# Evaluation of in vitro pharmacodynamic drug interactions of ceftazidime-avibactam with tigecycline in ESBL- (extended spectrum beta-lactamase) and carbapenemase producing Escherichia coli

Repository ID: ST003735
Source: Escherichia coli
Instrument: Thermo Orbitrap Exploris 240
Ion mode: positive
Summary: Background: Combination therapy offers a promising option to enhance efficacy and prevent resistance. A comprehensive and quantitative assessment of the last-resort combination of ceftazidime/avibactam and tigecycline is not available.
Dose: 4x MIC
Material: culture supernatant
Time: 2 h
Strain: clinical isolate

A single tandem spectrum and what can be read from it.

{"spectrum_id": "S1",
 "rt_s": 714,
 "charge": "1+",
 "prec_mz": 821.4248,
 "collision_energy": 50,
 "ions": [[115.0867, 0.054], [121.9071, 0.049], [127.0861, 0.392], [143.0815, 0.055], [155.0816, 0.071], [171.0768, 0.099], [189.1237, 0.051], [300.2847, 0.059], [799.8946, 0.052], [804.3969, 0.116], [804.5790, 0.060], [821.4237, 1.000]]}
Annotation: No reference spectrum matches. No formula scored well. Precursor loses NH3 to 804.3969. By mass alone: 155.0816 C7H11N2O2+, 143.0815 C6H11N2O2+, 127.0861 C6H11N2O+, 115.0867 C5H11N2O+.
